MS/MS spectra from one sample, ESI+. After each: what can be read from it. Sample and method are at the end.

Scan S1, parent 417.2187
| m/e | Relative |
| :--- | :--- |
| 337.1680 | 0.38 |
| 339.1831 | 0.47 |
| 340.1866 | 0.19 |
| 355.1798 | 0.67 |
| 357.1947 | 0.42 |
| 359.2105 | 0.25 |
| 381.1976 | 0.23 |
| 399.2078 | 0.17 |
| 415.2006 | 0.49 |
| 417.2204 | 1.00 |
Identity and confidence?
Precursor loses H2O to 399.2078, 2 H2O to 381.1976. No formula scored well. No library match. RT = 2.6 min

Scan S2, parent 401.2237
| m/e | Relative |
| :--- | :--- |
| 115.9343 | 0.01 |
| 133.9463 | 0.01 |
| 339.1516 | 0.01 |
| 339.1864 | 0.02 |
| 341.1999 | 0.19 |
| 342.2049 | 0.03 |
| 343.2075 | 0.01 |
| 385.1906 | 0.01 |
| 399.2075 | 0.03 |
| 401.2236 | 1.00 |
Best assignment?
Formula candidates: C26H29N2O2+ (61% of fragment height). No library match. RT = 2.5 min

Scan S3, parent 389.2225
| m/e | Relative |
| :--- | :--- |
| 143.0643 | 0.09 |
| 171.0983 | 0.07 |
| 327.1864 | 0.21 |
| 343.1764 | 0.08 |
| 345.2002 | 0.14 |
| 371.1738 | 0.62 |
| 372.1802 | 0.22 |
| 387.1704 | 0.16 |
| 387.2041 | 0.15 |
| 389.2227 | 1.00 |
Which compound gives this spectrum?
No formula scored well. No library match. RT = 2.7 min

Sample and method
Sample origin: Sarcophyton glaucum
Mass spectrometer: maXis
Study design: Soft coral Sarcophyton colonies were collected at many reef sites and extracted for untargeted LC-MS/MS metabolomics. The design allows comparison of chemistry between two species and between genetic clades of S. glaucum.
Extract: dichloromethane-methanol (1:1)
Genotype: clade F
Method: C18 reverse phase, ESI positive, maXis
Latitude and longitude as deposited: 7.18 N, 134.36 E
Material: soft coral tissue, dried
Study: Sarcophyton coral samples from Palau
Tags: coral
